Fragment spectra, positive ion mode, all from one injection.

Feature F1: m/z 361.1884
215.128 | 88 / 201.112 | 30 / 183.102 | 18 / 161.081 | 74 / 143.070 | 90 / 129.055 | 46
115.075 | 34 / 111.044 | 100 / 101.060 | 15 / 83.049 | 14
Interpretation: Formula candidates: C18H25N4O4+ (score 0.12, explains 96%). RT 0.1 min.

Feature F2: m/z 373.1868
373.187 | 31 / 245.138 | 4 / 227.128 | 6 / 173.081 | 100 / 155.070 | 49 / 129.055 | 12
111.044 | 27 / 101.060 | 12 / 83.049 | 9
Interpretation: C18H29O8+; most likely C18H28O8 as [M+H]+. No structure assigned. Estimated probability 0.87. RT 0.4 min.
Candidates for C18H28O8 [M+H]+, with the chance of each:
  O=C1CCCCC(=O)OCCOC(=O)CCCCC(=O)OCCCCO1 (in silico), p=0.12
  O=C1CCCCC(=O)OCCCCOC(=O)CCC(=O)OCCCCO1 (in silico), p=0.03
  other, p=0.85
Peak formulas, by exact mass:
  m/z 83.049 C5H7O+
  m/z 101.060 C5H9O2+
  m/z 111.044 C6H7O2+
  m/z 155.070 C8H11O3+
  m/z 173.081 C8H13O4+
  m/z 227.128 C12H19O4+
  m/z 245.138 C12H21O5+
  m/z 373.187 C18H29O8+ precursor

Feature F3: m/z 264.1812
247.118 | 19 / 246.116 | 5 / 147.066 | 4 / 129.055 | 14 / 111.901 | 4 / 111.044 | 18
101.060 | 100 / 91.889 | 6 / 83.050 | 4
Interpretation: Ion formula probably C12H26NO5+. Estimated probability 0.88. RT 0.5 min.
Peak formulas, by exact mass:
  m/z 83.050 C5H7O+
  m/z 101.060 C5H9O2+
  m/z 111.044 C6H7O2+
  m/z 147.066 C6H11O4+

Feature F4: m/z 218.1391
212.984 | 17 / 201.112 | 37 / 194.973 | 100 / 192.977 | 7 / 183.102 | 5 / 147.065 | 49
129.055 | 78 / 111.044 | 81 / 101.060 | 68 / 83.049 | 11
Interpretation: The ion is C10H20NO4+. Estimated probability 0.97. RT 0.6 min.
Peak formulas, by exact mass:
  m/z 83.049 C5H7O+
  m/z 101.060 C5H9O2+
  m/z 111.044 C6H7O2+
  m/z 147.065 C6H11O4+
  m/z 183.102 C10H15O3+
  m/z 201.112 C10H17O4+

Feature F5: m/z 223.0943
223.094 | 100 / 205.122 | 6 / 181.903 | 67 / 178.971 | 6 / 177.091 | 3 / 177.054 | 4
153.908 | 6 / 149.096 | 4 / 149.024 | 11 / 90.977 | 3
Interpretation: The ion is C10H16NaO4+. Another ion of the same compound would help confirm this. RT 0.6 min.

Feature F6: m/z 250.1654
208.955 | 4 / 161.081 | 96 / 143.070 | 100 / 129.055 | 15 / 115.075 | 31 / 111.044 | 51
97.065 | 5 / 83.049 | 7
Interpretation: C11H24NO5+; most likely C11H20O5 as [M+NH4]+. No structure assigned. Estimated probability 0.99. RT 0.7 min.
Candidates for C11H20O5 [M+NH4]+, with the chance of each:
  7-(4-hydroxybutoxy)-7-oxoheptanoic acid, O=C(O)CCCCCC(=O)OCCCCO, p=0.11
  6-O-(4-hydroxybutyl) 1-O-methyl hexanedioate, COC(=O)CCCCC(=O)OCCCCO, p=0.08
  other, p=0.81
Peak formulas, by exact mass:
  m/z 83.049 C5H7O+
  m/z 97.065 C6H9O+
  m/z 111.044 C6H7O2+
  m/z 115.075 C6H11O2+
  m/z 161.081 C7H13O4+

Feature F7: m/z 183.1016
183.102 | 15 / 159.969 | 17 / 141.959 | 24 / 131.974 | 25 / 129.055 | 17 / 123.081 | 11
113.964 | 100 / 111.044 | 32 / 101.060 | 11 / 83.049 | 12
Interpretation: Ion formula probably C10H15O3+. Possibly formed in the source. Some main peaks are unassigned, so the spectrum may be mixed. RT 0.9 min.

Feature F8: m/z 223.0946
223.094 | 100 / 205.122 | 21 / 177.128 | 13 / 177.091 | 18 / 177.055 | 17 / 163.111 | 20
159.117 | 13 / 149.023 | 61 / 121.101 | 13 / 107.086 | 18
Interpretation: Ion formula probably C10H16NaO4+. RT 0.9 min.

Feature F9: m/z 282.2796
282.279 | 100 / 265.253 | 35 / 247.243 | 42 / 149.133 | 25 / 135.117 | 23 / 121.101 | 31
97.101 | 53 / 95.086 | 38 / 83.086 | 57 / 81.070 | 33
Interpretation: Tentatively the lipid FA 18:1 amide (C18H35NO, [M+H]+). Estimated probability 0.52. RT 1.9 min.
Peak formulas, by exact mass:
  m/z 81.070 C6H9+
  m/z 83.086 C6H11+
  m/z 95.086 C7H11+
  m/z 97.101 C7H13+
  m/z 121.101 C9H13+
  m/z 135.117 C10H15+
  m/z 149.133 C11H17+
  m/z 247.243 C18H31+
  m/z 265.253 C18H33O+
  m/z 282.279 C18H36NO+ precursor

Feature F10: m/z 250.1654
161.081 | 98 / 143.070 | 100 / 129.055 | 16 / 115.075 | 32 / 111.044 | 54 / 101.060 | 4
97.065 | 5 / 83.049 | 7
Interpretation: C11H24NO5+; most likely C11H20O5 as [M+NH4]+. No structure assigned. Estimated probability 0.99. RT 2.1 min.
Candidates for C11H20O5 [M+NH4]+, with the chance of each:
  7-(4-hydroxybutoxy)-7-oxoheptanoic acid, O=C(O)CCCCCC(=O)OCCCCO, p=0.11
  6-O-(4-hydroxybutyl) 1-O-methyl hexanedioate, COC(=O)CCCCC(=O)OCCCCO, p=0.08
  other, p=0.81
Peak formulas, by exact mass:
  m/z 83.049 C5H7O+
  m/z 97.065 C6H9O+
  m/z 101.060 C5H9O2+
  m/z 111.044 C6H7O2+
  m/z 115.075 C6H11O2+
  m/z 161.081 C7H13O4+

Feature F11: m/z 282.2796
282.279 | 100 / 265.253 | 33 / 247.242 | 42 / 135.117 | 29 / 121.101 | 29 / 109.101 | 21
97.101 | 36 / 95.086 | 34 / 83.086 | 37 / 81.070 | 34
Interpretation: Tentatively the lipid FA 18:1 amide (C18H35NO, [M+H]+). Estimated probability 0.52. RT 2.3 min.
Peak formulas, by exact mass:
  m/z 81.070 C6H9+
  m/z 83.086 C6H11+
  m/z 95.086 C7H11+
  m/z 97.101 C7H13+
  m/z 109.101 C8H13+
  m/z 121.101 C9H13+
  m/z 135.117 C10H15+
  m/z 247.242 C18H31+
  m/z 265.253 C18H33O+
  m/z 282.279 C18H36NO+ precursor

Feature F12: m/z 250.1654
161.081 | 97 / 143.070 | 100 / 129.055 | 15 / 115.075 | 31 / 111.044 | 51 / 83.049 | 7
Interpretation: C11H24NO5+; most likely C11H20O5 as [M+NH4]+. No structure assigned. Estimated probability 0.99. RT 4.0 min.
Candidates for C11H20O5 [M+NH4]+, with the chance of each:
  7-(4-hydroxybutoxy)-7-oxoheptanoic acid, O=C(O)CCCCCC(=O)OCCCCO, p=0.11
  6-O-(4-hydroxybutyl) 1-O-methyl hexanedioate, COC(=O)CCCCC(=O)OCCCCO, p=0.08
  other, p=0.81
Peak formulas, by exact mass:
  m/z 83.049 C5H7O+
  m/z 111.044 C6H7O2+
  m/z 115.075 C6H11O2+
  m/z 161.081 C7H13O4+

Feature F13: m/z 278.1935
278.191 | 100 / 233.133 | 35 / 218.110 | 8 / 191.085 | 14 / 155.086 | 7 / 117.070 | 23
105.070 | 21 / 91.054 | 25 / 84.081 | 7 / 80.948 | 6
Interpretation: Small ions: 117.070 C9H9+, 105.070 C8H9+, 91.054 C7H7+, 84.081 C5H10N+. Commonly read as 91.054 (benzyl or tropylium), 84.081 (lysine or pipecolate immonium), though other structures fit. RT 4.6 min.

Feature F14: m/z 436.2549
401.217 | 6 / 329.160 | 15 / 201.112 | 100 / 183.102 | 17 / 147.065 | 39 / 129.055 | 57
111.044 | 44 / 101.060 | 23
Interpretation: Tentatively (AA-BD)2 linear, O=C(O)CCCCC(=O)OCCCCOC(=O)CCCCC(=O)OCCCCO (C20H34O9, [M+NH4]+). Estimated probability 0.60. RT 4.8 min.
Candidates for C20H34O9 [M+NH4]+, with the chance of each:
  (AA-BD)2 linear, O=C(O)CCCCC(=O)OCCCCOC(=O)CCCCC(=O)OCCCCO, p=0.60
  other, p=0.40
Peak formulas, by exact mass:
  m/z 101.060 C5H9O2+
  m/z 111.044 C6H7O2+
  m/z 147.065 C6H11O4+
  m/z 183.102 C10H15O3+
  m/z 201.112 C10H17O4+
  m/z 401.217 C20H33O8+

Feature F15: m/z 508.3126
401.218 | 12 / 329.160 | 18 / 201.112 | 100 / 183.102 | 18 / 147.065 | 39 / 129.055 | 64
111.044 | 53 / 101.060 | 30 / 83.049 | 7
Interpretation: [M+NH4]+ of C24H42O10, probably O=C(CCCCC(=O)OCCCCOC(=O)CCCCC(=O)OCCCCO)OCCCCO. Estimated probability 0.78. RT 5.1 min.
Candidates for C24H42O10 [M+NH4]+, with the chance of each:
  O=C(CCCCC(=O)OCCCCOC(=O)CCCCC(=O)OCCCCO)OCCCCO, p=0.78
  other, p=0.22
Peak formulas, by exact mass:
  m/z 83.049 C5H7O+
  m/z 101.060 C5H9O2+
  m/z 111.044 C6H7O2+
  m/z 147.065 C6H11O4+
  m/z 183.102 C10H15O3+
  m/z 201.112 C10H17O4+ (*C(=O)CCCCC(=O)OCCCCO)

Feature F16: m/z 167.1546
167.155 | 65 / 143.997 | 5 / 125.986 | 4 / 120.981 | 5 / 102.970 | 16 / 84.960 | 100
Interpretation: Ion formula probably C10H19N2+. The call may need more than this one scan. Some main peaks are unassigned, so the spectrum may be mixed. RT 5.1 min.

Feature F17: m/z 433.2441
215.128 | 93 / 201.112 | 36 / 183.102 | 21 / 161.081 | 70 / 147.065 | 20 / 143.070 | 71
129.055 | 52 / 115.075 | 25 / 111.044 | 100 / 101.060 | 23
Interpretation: C21H37O9+; most likely C21H36O9 as [M+H]+. No structure assigned. Estimated probability 0.75. RT 5.3 min.
Peak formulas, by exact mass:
  m/z 101.060 C5H9O2+
  m/z 111.044 C6H7O2+
  m/z 115.075 C6H11O2+
  m/z 143.070 C7H11O3+
  m/z 147.065 C6H11O4+
  m/z 161.081 C7H13O4+
  m/z 183.102 C10H15O3+
  m/z 201.112 C10H17O4+
  m/z 215.128 C11H19O4+

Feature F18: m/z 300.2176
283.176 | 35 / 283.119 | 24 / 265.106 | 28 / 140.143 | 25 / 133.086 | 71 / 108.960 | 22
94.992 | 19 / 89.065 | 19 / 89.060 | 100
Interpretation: The ion is C16H30NO4+. A better scan would help confirm this. Estimated probability 0.98. RT 5.4 min.

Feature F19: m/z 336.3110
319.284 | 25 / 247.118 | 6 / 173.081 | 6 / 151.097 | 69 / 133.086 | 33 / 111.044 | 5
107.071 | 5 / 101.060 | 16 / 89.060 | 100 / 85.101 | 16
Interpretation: [M+NH4]+ of C18H38O4; a weak lead is Triethylene Glycol Monododecyl Ether, CCCCCCCCCCCCOCCOCCOCCO or something close to it. Estimated probability 0.70. RT 5.4 min.
Candidates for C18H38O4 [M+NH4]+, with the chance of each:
  Triethylene Glycol Monododecyl Ether, CCCCCCCCCCCCOCCOCCOCCO, p=0.70
  other, p=0.30
Peak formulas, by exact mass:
  m/z 85.101 C6H13+
  m/z 101.060 C5H9O2+
  m/z 107.071 C4H11O3+
  m/z 151.097 C6H15O4+
  m/z 319.284 C18H39O4+

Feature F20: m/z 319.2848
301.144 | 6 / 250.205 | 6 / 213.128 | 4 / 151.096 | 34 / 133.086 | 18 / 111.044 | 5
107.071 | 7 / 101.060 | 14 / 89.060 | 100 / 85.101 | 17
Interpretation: Likely Triethylene Glycol Monododecyl Ether, CCCCCCCCCCCCOCCOCCOCCO or a close isomer (C18H38O4, [M+H]+). Class: Organooxygen compounds. Estimated probability 0.78. RT 5.4 min.
Candidates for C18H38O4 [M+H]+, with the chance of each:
  Triethylene Glycol Monododecyl Ether, CCCCCCCCCCCCOCCOCCOCCO, p=0.78
  other, p=0.22
Peak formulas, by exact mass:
  m/z 85.101 C6H13+
  m/z 101.060 C5H9O2+
  m/z 107.071 C4H11O3+
  m/z 151.096 C6H15O4+

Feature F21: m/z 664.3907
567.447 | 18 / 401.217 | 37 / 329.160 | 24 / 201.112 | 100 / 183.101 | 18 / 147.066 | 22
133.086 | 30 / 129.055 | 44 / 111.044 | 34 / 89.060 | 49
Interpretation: Ion formula probably C32H58NO13+. Estimated probability 0.71. RT 5.4 min.
Peak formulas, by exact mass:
  m/z 89.060 C4H9O2+
  m/z 111.044 C6H7O2+
  m/z 133.086 C6H13O3+
  m/z 147.066 C6H11O4+
  m/z 183.101 C10H15O3+
  m/z 201.112 C10H17O4+
  m/z 329.160 C16H25O7+
  m/z 401.217 C20H33O8+

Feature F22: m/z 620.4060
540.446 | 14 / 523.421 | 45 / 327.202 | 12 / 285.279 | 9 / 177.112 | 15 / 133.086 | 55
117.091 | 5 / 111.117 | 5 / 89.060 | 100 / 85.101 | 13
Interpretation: Likely CCCCCCCCCCCCCCOCCOCCOCCOCCOCCOCCOCCOS(=O)(=O)O or a close isomer (C28H58O11S, [M+NH4]+). Estimated probability 0.72. RT 5.5 min.
Candidates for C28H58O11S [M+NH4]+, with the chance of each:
  CCCCCCCCCCCCCCOCCOCCOCCOCCOCCOCCOCCOS(=O)(=O)O, p=0.72
  other, p=0.28
Peak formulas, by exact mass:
  m/z 85.101 C6H13+
  m/z 89.060 C4H9O2+
  m/z 111.117 C8H15+
  m/z 117.091 C6H13O2+
  m/z 133.086 C6H13O3+
  m/z 177.112 C8H17O4+
  m/z 285.279 C18H37O2+
  m/z 327.202 C14H31O8+
  m/z 523.421 C28H59O8+

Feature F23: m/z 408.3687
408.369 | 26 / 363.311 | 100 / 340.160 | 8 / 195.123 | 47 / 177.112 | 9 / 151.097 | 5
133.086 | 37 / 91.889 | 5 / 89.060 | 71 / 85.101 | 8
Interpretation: [M+NH4]+ of C22H46O5; a weak lead is 2-[2-[2-(2-tetradecoxyethoxy)ethoxy]ethoxy]ethanol, CCCCCCCCCCCCCCOCCOCCOCCOCCO or something close to it. Estimated probability 0.69. RT 5.5 min.
Candidates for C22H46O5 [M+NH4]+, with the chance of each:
  2-[2-[2-(2-tetradecoxyethoxy)ethoxy]ethoxy]ethanol, CCCCCCCCCCCCCCOCCOCCOCCOCCO, p=0.69
  other, p=0.31
Peak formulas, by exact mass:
  m/z 85.101 C6H13+
  m/z 151.097 C6H15O4+
  m/z 195.123 C8H19O5+
  m/z 363.311 C20H43O5+
  m/z 408.369 C22H50NO5+ precursor

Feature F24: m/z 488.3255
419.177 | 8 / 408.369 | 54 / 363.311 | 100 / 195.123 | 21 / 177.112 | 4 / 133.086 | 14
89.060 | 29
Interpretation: [M+NH4]+ of C22H46O8S; a weak lead is CCCCCCCCCCCCCCOCCOCCOCCOCCOS(=O)(=O)O or something close to it. A better scan would help confirm this. Estimated probability 0.62. RT 5.5 min.
Candidates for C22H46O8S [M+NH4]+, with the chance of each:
  CCCCCCCCCCCCCCOCCOCCOCCOCCOS(=O)(=O)O, p=0.62
  other, p=0.38
Peak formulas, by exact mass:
  m/z 89.060 C4H9O2+
  m/z 133.086 C6H13O3+
  m/z 177.112 C8H17O4+
  m/z 195.123 C8H19O5+
  m/z 363.311 C20H43O5+

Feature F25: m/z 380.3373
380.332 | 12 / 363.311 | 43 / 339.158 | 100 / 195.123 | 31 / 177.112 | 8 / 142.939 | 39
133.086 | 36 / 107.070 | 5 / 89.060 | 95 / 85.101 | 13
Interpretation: The ion is C20H46NO5+. Estimated probability 0.98. RT 5.5 min.
Peak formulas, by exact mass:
  m/z 85.101 C6H13+
  m/z 107.070 C4H11O3+
  m/z 195.123 C8H19O5+
  m/z 363.311 C20H43O5+

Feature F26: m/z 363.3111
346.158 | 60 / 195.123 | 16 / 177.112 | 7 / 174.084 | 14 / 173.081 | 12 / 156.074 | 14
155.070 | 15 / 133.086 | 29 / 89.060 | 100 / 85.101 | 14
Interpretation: [M+H]+ of C20H42O5; a weak lead is 3,6,9,12-Tetraoxatetracosan-1-ol, CCCCCCCCCCCCOCCOCCOCCOCCO or something close to it. Estimated probability 0.51. RT 5.5 min.
Candidates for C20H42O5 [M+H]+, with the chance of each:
  3,6,9,12-Tetraoxatetracosan-1-ol, CCCCCCCCCCCCOCCOCCOCCOCCO, p=0.51
  other, p=0.49
Peak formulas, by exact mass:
  m/z 85.101 C6H13+
  m/z 195.123 C8H19O5+

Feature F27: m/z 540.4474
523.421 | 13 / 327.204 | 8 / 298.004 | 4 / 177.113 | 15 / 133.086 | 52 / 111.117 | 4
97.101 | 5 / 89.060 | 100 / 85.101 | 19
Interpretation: [M+NH4]+ of C28H58O8; a weak lead is CCCCCCCCCCCCCCOCCOCCOCCOCCOCCOCCOCCO or something close to it. Class: Organooxygen compounds. Estimated probability 0.58. RT 5.5 min.
Candidates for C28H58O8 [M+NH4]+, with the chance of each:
  CCCCCCCCCCCCCCOCCOCCOCCOCCOCCOCCOCCO, p=0.58
  other, p=0.42
Peak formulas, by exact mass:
  m/z 85.101 C6H13+
  m/z 97.101 C7H13+
  m/z 111.117 C8H15+
  m/z 523.421 C28H59O8+

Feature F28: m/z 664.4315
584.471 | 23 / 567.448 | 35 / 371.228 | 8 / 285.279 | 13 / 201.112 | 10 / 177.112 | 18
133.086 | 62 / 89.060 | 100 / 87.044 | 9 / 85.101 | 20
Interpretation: [M+NH4]+ of C30H62O12S; a weak lead is CCCCCCCCCCCCCCOCCOCCOCCOCCOCCOCCOCCOCCOS(=O)(=O)O or something close to it. Class: Organic sulfuric acids and derivatives. Estimated probability 0.69. RT 5.5 min.
Candidates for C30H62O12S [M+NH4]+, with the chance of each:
  CCCCCCCCCCCCCCOCCOCCOCCOCCOCCOCCOCCOCCOS(=O)(=O)O, p=0.69
  other, p=0.31
Peak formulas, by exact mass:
  m/z 85.101 C6H13+
  m/z 87.044 C4H7O2+
  m/z 89.060 C4H9O2+
  m/z 133.086 C6H13O3+
  m/z 177.112 C8H17O4+
  m/z 201.112 C10H17O4+
  m/z 285.279 C18H37O2+
  m/z 371.228 C16H35O9+
  m/z 567.448 C30H63O9+

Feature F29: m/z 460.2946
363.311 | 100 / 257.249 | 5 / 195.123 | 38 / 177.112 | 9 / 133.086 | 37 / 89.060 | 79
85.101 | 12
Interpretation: Likely CCCCCCCCCCCCOCCOCCOCCOCCOS(=O)(=O)O or a close isomer (C20H42O8S, [M+NH4]+). Class: Organic sulfuric acids and derivatives. Estimated probability 0.75. RT 5.5 min.
Candidates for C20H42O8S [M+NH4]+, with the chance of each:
  CCCCCCCCCCCCOCCOCCOCCOCCOS(=O)(=O)O, p=0.75
  other, p=0.25
Peak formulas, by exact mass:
  m/z 85.101 C6H13+
  m/z 89.060 C4H9O2+
  m/z 133.086 C6H13O3+
  m/z 177.112 C8H17O4+
  m/z 195.123 C8H19O5+
  m/z 257.249 C16H33O2+
  m/z 363.311 C20H43O5+

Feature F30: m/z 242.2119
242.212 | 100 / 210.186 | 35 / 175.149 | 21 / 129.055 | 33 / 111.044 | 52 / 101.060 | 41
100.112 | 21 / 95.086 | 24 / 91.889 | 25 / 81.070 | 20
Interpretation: Ion formula probably C14H28NO2+. Estimated probability 0.81. RT 5.6 min.
Candidates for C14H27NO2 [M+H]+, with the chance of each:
  methyl (Z)-13-aminotridec-8-enoate, COC(=O)CCCCCCC=CCCCCN, p=0.15
  other, p=0.85
Peak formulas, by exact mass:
  m/z 81.070 C6H9+
  m/z 95.086 C7H11+
  m/z 100.112 C6H14N+
  m/z 101.060 C5H9O2+
  m/z 111.044 C6H7O2+
  m/z 175.149 C13H19+
  m/z 210.186 C13H24NO+
  m/z 242.212 C14H28NO2+ precursor

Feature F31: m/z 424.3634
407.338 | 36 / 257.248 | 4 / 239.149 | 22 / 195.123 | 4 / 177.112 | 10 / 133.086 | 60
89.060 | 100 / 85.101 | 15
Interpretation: Likely Laureth-5, CCCCCCCCCCCCOCCOCCOCCOCCOCCO or a close isomer (C22H46O6, [M+NH4]+). Estimated probability 0.82. RT 5.6 min.
Candidates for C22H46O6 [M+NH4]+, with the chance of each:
  Laureth-5, CCCCCCCCCCCCOCCOCCOCCOCCOCCO, p=0.82
  other, p=0.18
Peak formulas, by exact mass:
  m/z 85.101 C6H13+
  m/z 195.123 C8H19O5+
  m/z 239.149 C10H23O6+
  m/z 407.338 C22H47O6+

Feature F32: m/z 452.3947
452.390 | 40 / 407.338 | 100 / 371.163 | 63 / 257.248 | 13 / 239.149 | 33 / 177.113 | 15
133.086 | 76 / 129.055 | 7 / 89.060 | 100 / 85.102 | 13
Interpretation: [M+NH4]+ of C24H50O6; a weak lead is CCCCCCCCCCCCCCOCCOCCOCCOCCOCCO or something close to it. Estimated probability 0.67. RT 5.6 min.
Candidates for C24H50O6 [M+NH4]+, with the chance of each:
  CCCCCCCCCCCCCCOCCOCCOCCOCCOCCO, p=0.67
  other, p=0.33
Peak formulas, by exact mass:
  m/z 85.102 C6H13+
  m/z 239.149 C10H23O6+
  m/z 407.338 C22H47O6+
  m/z 452.390 C24H54NO6+ precursor

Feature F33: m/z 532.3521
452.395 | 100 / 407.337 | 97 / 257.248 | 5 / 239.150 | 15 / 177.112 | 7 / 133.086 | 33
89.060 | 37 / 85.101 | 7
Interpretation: The ion is C24H54NO9S+. A better scan would help confirm this. Estimated probability 0.97. RT 5.6 min.
Peak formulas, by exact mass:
  m/z 85.101 C6H13+
  m/z 89.060 C4H9O2+
  m/z 133.086 C6H13O3+
  m/z 177.112 C8H17O4+
  m/z 239.150 C10H23O6+
  m/z 257.248 C16H33O2+
  m/z 407.337 C22H47O6+

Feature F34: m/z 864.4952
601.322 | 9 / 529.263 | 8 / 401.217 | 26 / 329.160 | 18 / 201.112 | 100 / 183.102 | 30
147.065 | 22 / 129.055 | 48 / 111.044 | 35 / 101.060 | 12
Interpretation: Ion formula probably C42H74NO17+. Estimated probability 0.51. RT 5.6 min.
Peak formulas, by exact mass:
  m/z 101.060 C5H9O2+
  m/z 111.044 C6H7O2+
  m/z 147.065 C6H11O4+
  m/z 183.102 C10H15O3+
  m/z 201.112 C10H17O4+
  m/z 329.160 C16H25O7+
  m/z 401.217 C20H33O8+
  m/z 529.263 C26H41O11+
  m/z 601.322 C30H49O12+

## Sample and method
MS platform: Q Exactive
Study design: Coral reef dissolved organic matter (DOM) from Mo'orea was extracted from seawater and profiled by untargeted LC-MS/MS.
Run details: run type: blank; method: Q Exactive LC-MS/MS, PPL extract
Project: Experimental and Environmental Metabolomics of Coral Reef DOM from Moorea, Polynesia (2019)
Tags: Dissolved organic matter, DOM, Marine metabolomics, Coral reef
